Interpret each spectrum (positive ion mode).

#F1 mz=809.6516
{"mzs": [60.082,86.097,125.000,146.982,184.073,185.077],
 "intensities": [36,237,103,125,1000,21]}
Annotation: Probably SM 42:4;O2, C47H89N2O6P, as [M+H]+. Another ion of the same compound would help confirm this. Observed at 9.0 min.

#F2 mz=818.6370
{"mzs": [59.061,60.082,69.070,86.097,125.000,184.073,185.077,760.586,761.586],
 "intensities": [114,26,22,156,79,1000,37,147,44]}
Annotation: Fragments with one fitting formula: 86.097 C5H12N+, 59.061 C2H7N2+. Observed at 9.0 min.

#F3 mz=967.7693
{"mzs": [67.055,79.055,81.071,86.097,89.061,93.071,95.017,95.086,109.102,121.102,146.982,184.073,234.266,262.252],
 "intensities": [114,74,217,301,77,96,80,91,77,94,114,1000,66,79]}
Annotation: Fragments with one fitting formula: 121.102 C9H13+, 93.071 C7H9+, 86.097 C5H12N+, 81.071 C6H9+, 67.055 C5H7+. Observed at 9.0 min.

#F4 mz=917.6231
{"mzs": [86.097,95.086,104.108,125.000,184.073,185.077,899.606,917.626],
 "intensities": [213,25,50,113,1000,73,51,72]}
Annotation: Fragments with one fitting formula: 104.108 C5H14NO+, 86.097 C5H12N+. Observed at 9.2 min.

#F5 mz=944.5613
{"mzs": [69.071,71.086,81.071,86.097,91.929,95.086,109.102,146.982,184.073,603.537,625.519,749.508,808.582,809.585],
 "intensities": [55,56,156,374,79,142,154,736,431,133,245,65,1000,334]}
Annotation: Fragments with one fitting formula: 109.102 C8H13+, 95.086 C7H11+, 86.097 C5H12N+, 81.071 C6H9+, 71.086 C5H11+. Observed at 9.2 min.

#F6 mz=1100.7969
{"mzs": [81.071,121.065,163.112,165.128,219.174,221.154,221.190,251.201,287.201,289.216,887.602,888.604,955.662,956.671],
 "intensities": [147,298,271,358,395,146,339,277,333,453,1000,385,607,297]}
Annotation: Fragments with one fitting formula: 81.071 C6H9+. Observed at 9.2 min.

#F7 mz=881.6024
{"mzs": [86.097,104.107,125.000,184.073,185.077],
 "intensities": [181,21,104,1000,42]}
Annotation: Fragment formulas: 125.000 C2H6O4P+, 86.097 C5H12N+. Tentatively the lipid PC 40:7;O2 (C48H82NO10P, [M+NH4]+). Observed at 9.2 min.

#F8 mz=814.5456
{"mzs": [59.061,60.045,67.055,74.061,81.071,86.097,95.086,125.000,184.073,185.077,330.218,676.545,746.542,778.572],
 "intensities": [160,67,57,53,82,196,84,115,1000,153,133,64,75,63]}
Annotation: Fragments with one fitting formula: 95.086 C7H11+, 86.097 C5H12N+, 81.071 C6H9+, 60.045 C2H6NO+, 59.061 C2H7N2+. Observed at 9.3 min.

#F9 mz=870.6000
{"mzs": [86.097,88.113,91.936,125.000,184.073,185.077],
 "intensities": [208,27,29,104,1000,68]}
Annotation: Ion formula probably C51H85NO8P+. A better scan would help confirm this. Observed at 9.3 min.

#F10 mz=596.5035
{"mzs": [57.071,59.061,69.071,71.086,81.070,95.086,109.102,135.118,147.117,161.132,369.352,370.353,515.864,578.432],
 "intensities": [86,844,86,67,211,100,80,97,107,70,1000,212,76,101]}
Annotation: Fragments with one fitting formula: 147.117 C11H15+, 135.118 C10H15+, 95.086 C7H11+, 81.070 C6H9+, 59.061 C2H7N2+. Observed at 9.3 min.

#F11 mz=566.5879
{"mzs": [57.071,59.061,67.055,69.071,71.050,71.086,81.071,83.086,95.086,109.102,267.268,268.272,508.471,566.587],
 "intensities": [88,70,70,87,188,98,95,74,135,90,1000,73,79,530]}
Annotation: Formula candidates: C37H76NO2+ (score 0.63, explains 80%). The first would be C37H75NO2 as [M+H]+. Under C37H76NO2+: peaks explained: 267.268 C18H35O+, 95.086 C7H11+, 71.050 C4H7O+. Observed at 9.4 min.

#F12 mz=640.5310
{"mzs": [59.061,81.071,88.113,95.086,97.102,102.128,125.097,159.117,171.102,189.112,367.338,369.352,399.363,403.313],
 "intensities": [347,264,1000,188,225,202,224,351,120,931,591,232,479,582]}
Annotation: Ion formula probably C41H70NO4+. A better scan would help confirm this. Observed at 9.4 min.

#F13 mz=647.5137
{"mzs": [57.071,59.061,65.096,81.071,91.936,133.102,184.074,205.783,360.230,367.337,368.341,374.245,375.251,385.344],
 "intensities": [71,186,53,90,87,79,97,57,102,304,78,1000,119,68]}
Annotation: Peaks explained: 374.245 C19H37NO4P+, 360.230 C18H35NO4P+, 59.061 C2H7N2+. Ion formula probably C35H72N2O6P+. Observed at 9.5 min.

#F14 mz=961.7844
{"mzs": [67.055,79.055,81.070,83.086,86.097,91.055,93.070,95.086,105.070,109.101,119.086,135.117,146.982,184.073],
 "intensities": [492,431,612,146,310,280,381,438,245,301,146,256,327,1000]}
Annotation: Fragments with one fitting formula: 95.086 C7H11+, 93.070 C7H9+, 81.070 C6H9+, 79.055 C6H7+, 67.055 C5H7+. Observed at 9.5 min.

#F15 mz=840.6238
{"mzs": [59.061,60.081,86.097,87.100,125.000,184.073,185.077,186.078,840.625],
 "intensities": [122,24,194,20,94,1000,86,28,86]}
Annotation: Fragments with one fitting formula: 86.097 C5H12N+, 59.061 C2H7N2+. Observed at 9.5 min.

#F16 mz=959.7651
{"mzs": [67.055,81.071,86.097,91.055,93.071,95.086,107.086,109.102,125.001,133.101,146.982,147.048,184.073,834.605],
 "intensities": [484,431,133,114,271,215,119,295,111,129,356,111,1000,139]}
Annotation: Fragments with one fitting formula: 109.102 C8H13+, 95.086 C7H11+, 93.071 C7H9+, 81.071 C6H9+, 67.055 C5H7+. Observed at 9.6 min.

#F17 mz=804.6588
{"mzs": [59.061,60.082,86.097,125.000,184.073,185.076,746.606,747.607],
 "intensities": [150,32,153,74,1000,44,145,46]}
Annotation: Fragments with one fitting formula: 86.097 C5H12N+, 59.061 C2H7N2+. Observed at 9.6 min.

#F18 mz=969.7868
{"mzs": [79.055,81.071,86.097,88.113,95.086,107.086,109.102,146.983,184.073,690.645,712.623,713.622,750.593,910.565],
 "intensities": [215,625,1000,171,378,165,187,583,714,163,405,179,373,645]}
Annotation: Fragments with one fitting formula: 109.102 C8H13+, 95.086 C7H11+, 86.097 C5H12N+, 81.071 C6H9+, 79.055 C6H7+. Observed at 9.7 min.

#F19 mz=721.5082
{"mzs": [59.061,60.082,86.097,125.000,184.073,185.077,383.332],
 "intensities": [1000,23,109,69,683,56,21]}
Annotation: Fragments with one fitting formula: 86.097 C5H12N+, 59.061 C2H7N2+. Observed at 9.7 min.

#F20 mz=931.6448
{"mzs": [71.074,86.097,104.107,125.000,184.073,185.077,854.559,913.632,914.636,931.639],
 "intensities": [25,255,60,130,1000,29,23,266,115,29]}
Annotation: Fragments with one fitting formula: 104.107 C5H14NO+, 86.097 C5H12N+. Observed at 9.7 min.

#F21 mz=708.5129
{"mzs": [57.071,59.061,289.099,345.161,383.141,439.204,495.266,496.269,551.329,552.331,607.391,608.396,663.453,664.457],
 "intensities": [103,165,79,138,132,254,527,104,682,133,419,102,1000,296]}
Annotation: Fragments with one fitting formula: 59.061 C2H7N2+, 57.071 C4H9+. Observed at 9.7 min.

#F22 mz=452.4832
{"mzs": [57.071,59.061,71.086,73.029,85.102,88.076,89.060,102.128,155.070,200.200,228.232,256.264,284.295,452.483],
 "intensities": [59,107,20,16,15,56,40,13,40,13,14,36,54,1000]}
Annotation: Assigned ions: 284.295 C18H38NO+, 256.264 C16H34NO+, 88.076 C4H10NO+, 57.071 C4H9+. Ion formula probably C30H62NO+. Observed at 9.8 min.
Ranked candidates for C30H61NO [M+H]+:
  N-dodecyloctadecanamide, CCCCCCCCCCCCCCCCCC(=O)NCCCCCCCCCCCC: 0.24
  N-dodecyl-16-methylheptadecanamide, CCCCCCCCCCCCNC(=O)CCCCCCCCCCCCCCC(C)C: 0.11
  CCCCCCCCCCCCCCCCCCCCCCCC(=O)NCCCCCC (in silico): 0.03
  something else: 0.62

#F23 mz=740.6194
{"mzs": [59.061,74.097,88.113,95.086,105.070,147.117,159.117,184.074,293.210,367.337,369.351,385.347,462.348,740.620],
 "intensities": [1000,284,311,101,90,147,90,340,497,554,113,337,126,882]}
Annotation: Fragments with one fitting formula: 147.117 C11H15+, 95.086 C7H11+, 88.113 C5H14N+, 74.097 C4H12N+, 59.061 C2H7N2+. Observed at 9.9 min.

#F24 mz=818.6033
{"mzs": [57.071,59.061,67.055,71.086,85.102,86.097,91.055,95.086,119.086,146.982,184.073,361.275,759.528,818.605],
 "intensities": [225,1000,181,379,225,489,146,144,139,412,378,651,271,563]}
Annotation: Fragments with one fitting formula: 86.097 C5H12N+, 85.102 C6H13+, 71.086 C5H11+, 59.061 C2H7N2+, 57.071 C4H9+. Observed at 9.9 min.

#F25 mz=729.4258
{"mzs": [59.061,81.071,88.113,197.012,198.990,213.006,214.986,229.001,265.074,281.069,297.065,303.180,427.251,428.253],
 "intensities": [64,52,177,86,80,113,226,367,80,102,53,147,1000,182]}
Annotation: Fragments with one fitting formula: 88.113 C5H14N+, 81.071 C6H9+, 59.061 C2H7N2+. Observed at 10.0 min.

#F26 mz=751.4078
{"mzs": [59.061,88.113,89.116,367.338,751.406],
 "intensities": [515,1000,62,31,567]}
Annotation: Fragments with one fitting formula: 88.113 C5H14N+, 59.061 C2H7N2+. Observed at 10.0 min.

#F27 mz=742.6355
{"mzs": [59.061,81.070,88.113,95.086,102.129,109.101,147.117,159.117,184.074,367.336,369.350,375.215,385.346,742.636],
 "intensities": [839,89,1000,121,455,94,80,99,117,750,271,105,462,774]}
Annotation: Fragments with one fitting formula: 159.117 C12H15+, 102.129 C6H16N+, 95.086 C7H11+, 88.113 C5H14N+, 59.061 C2H7N2+. Observed at 10.0 min.

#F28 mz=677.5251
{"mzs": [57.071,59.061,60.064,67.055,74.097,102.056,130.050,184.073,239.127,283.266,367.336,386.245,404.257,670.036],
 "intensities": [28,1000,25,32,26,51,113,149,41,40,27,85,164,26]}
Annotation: Fragments with one fitting formula: 130.050 C5H8NO3+, 102.056 C4H8NO2+, 59.061 C2H7N2+. Observed at 10.1 min.

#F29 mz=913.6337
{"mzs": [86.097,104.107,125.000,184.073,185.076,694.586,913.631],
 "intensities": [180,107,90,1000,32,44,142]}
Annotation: Fragments with one fitting formula: 104.107 C5H14NO+, 86.097 C5H12N+. Observed at 10.1 min.

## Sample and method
Species: Homo sapiens
Extract: chloroform/methanol (2:1)
Material: plasma
Title: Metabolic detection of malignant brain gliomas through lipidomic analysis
